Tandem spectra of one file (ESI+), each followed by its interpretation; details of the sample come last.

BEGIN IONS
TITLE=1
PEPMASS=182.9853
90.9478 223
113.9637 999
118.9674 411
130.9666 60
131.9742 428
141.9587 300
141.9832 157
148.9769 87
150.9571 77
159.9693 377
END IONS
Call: Probably not a sample metabolite as such: iron adduct ion, FeC5H7N2O2+. RT 12.6 min.

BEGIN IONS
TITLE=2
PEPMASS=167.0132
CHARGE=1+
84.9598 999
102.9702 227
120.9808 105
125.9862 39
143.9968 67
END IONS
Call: Reads as inorganic or metal-containing ion. RT 13.1 min.

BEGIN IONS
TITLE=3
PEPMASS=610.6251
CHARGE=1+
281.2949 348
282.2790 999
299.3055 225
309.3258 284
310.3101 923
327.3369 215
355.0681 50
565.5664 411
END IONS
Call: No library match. Tentative formulas, best first: C38H80N3O2+ (87% of fragment height). The first would be C38H79N3O2 as [M+H]+. Precursor loses C2H7N to 565.5664. RT 12.9 min.

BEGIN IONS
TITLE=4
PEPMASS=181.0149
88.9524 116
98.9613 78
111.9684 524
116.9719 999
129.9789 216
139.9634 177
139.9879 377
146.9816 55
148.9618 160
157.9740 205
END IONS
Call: Reads as inorganic or metal-containing ion. RT 13.1 min.

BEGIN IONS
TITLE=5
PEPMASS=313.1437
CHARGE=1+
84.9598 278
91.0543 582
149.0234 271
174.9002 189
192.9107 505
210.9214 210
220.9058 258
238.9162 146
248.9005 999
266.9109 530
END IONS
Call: Benzyl butyl phthalate, CCCCOC(=O)c1ccccc1C(=O)OCc1ccccc1 or a close isomer (C19H20O4, [M+H]+). Some main peaks are unassigned, so the spectrum may be mixed. RT 13.1 min.

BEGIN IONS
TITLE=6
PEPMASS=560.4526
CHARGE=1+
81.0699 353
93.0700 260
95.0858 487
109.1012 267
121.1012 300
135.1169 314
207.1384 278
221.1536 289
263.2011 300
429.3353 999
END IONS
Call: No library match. Tentative formulas, best first: C31H62NO7+ (95% of fragment height). Small ions: 135.1169 C10H15+, 121.1012 C9H13+, 109.1012 C8H13+, 95.0858 C7H11+, 93.0700 C7H9+, 81.0699 C6H9+. RT 12.5 min.

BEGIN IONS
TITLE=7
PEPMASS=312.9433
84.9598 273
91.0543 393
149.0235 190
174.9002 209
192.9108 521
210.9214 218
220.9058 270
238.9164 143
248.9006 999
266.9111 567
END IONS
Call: Reads as inorganic or metal-containing ion. RT 13.1 min.

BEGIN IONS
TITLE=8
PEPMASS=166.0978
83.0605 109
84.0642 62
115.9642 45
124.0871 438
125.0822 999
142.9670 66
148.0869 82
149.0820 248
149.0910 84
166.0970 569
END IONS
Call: Ion C8H12N3O+, likely [M+H]+ of C8H11N3O; structure open. RT 13.1 min.

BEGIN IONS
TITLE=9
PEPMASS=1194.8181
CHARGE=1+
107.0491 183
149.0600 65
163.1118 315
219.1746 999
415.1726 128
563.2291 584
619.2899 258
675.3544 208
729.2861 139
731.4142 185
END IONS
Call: [M+NH4]+ of C73H108O12, probably Antioxidant 1010, CC(C)(C)c1cc(CCC(=O)OCC(COC(=O)CCc2cc(C(C)(C)C)c(O)c(C(C)(C)C)c2)(COC(=O)CCc2cc(C(C)(C)C)c(O)c(C(C)(C)C)c2)COC(=O)CCc2cc(C(C)(C)C)c(O)c(C(C)(C)C)c2)cc(C(C)(C)C)c1O. RT 12.2 min.
Chance of each structure for C73H108O12 [M+NH4]+: Antioxidant 1010, CC(C)(C)c1cc(CCC(=O)OCC(COC(=O)CCc2cc(C(C)(C)C)c(O)c(C(C)(C)C)c2)(COC(=O)CCc2cc(C(C)(C)C)c(O)c(C(C)(C)C)c2)COC(=O)CCc2cc(C(C)(C)C)c(O)c(C(C)(C)C)c2)cc(C(C)(C)C)c1O 0.85 | other 0.15

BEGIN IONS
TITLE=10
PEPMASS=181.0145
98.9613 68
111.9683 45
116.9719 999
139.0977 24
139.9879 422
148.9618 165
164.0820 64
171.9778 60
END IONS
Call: Reads as inorganic or metal-containing ion. RT 12.4 min.

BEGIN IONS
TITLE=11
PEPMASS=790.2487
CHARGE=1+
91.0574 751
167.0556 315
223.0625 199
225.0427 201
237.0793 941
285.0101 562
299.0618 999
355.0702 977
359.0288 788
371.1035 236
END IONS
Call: Reads as siloxane background ion. RT 12.9 min.

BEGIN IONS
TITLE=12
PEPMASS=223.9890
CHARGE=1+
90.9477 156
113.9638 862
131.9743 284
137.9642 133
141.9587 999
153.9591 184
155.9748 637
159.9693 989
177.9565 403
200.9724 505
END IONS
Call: Reads as inorganic or metal-containing ion. RT 13.1 min.

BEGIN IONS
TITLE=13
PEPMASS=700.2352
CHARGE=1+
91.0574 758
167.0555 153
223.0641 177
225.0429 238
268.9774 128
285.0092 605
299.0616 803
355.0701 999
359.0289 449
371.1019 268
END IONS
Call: Reads as siloxane background ion. RT 12.8 min.

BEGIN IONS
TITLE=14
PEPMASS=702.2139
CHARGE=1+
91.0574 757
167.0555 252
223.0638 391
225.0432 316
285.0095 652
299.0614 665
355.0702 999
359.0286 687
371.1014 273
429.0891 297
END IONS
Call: Reads as siloxane background ion. RT 12.0 min.

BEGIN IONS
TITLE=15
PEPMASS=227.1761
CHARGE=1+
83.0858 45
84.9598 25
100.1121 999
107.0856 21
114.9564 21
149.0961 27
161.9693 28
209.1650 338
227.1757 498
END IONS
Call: Ion C12H23N2O2+, likely [M+H]+ of C12H22N2O2; structure open. RT 13.1 min.
Chance of each structure for C12H22N2O2 [M+H]+: 1,8-diazacyclotetradecane-2,7-dione, O=C1CCCCC(=O)NCCCCCCN1 0.37 | other 0.63

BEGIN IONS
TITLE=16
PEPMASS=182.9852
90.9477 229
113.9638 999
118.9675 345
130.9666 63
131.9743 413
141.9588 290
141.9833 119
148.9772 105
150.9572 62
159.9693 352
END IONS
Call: Probably not a sample metabolite as such: iron adduct ion, FeC5H7N2O2+. RT 12.1 min.

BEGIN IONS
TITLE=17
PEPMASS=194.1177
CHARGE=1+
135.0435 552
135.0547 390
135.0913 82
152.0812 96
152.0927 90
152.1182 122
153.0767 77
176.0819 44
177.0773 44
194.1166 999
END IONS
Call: Best ion formula, uncertain: C11H16NO2+. RT 12.8 min.

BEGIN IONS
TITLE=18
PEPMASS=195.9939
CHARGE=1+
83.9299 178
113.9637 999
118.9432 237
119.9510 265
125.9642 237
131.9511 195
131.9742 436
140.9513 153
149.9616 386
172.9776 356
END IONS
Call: Reads as inorganic or metal-containing ion. RT 13.1 min.

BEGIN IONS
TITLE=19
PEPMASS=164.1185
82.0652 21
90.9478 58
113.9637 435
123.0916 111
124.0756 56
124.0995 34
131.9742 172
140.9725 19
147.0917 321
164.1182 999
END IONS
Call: Best ion formula, uncertain: C9H14N3+. RT 13.1 min.

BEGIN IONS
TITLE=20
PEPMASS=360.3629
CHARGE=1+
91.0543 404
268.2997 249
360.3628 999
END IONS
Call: Cetalkonium, CCCCCCCCCCCCCCCC[N+](C)(C)Cc1ccccc1 or a close isomer (C25H46N, [M]+). Likely class: Benzene and substituted derivatives. RT 13.1 min.
Chance of each structure for C25H46N [M]+: Cetalkonium, CCCCCCCCCCCCCCCC[N+](C)(C)Cc1ccccc1 0.97 | other 0.03

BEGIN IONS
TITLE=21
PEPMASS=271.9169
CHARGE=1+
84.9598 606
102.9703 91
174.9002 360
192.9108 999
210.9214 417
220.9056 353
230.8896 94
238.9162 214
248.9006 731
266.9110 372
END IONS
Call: Reads as inorganic or metal-containing ion. RT 13.1 min.

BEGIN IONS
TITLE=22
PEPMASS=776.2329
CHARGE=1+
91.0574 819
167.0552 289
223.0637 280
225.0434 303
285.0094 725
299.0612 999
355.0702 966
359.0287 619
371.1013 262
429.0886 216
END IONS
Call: Reads as siloxane background ion. RT 12.6 min.

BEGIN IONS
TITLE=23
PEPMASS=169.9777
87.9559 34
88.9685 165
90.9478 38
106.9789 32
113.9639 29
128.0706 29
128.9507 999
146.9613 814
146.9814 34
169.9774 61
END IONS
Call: Reads as inorganic or metal-containing ion. RT 13.1 min.

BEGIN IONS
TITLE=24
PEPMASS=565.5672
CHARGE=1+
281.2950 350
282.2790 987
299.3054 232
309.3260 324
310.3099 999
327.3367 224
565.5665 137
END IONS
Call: Likely N-[2-(hexadecanoylamino)ethyl]octadecanamide, CCCCCCCCCCCCCCCCCC(=O)NCCNC(=O)CCCCCCCCCCCCCCC or a close isomer (C36H72N2O2, [M+H]+). RT 13.0 min.
Chance of each structure for C36H72N2O2 [M+H]+: N-[2-(hexadecanoylamino)ethyl]octadecanamide, CCCCCCCCCCCCCCCCCC(=O)NCCNC(=O)CCCCCCCCCCCCCCC 0.73 | other 0.27

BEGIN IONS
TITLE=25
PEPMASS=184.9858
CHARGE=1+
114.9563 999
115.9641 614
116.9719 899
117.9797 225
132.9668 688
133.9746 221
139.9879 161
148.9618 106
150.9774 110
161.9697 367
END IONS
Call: Reads as inorganic or metal-containing ion. RT 13.1 min.

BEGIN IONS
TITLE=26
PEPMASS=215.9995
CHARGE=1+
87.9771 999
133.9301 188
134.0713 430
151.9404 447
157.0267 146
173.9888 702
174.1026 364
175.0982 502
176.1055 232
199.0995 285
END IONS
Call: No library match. No formula scored well. Precursor loses C2H2O to 173.9888. RT 13.1 min.

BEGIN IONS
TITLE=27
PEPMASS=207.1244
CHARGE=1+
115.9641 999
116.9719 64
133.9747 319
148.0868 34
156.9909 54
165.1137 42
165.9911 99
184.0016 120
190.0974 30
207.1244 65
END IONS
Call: Composition C10H15N4O+; not identified further. A better scan would help confirm this. Some main peaks are unassigned, so the spectrum may be mixed. RT 13.1 min.

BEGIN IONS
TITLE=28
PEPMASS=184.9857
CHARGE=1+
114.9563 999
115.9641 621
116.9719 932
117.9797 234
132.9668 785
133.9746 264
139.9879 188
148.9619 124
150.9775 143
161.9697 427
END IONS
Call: Reads as inorganic or metal-containing ion. RT 12.7 min.

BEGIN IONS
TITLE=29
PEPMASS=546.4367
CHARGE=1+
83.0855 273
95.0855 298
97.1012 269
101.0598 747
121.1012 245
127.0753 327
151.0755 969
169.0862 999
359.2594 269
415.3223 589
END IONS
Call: Ion C30H60NO7+, likely [M+NH4]+ of C30H56O7; structure open. RT 12.2 min.

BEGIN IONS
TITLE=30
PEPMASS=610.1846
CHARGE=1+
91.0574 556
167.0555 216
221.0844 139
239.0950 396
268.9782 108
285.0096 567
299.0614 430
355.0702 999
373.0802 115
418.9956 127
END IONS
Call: Reads as siloxane background ion. RT 12.2 min.

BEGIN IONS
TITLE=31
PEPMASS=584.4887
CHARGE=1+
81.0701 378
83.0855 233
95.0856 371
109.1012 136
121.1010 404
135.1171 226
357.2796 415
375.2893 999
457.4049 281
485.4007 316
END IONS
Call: Best ion formula, uncertain: C34H66NO6+. A better scan would help confirm this. RT 12.0 min.

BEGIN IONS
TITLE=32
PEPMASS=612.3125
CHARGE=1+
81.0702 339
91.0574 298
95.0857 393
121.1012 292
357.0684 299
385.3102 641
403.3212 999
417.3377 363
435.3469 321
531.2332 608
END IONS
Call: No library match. Tentative formulas, best first: C29H46N3O11+ (87% of fragment height). Small ions: 121.1012 C9H13+, 95.0857 C7H11+, 81.0702 C6H9+. RT 12.1 min.

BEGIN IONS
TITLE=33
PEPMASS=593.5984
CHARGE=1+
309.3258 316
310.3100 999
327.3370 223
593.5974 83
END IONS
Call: Likely CCCCCCCCCCCCCCCCCC(=O)NCCNC(=O)CCCCCCCCCCCCCCCCC or a close isomer (C38H76N2O2, [M+H]+). RT 12.0 min.
Chance of each structure for C38H76N2O2 [M+H]+: CCCCCCCCCCCCCCCCCC(=O)NCCNC(=O)CCCCCCCCCCCCCCCCC 0.75 | other 0.25

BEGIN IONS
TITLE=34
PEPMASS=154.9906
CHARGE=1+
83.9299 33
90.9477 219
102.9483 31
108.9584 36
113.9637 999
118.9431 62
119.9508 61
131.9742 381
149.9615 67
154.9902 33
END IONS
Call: Reads as inorganic or metal-containing ion. RT 13.1 min.

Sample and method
Source given for the study: environmental samples
Acquired on: Q Exactive
Run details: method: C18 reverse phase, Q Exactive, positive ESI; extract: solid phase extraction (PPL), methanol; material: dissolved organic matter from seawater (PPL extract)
Project: Lab ETNP 2017 and 2018
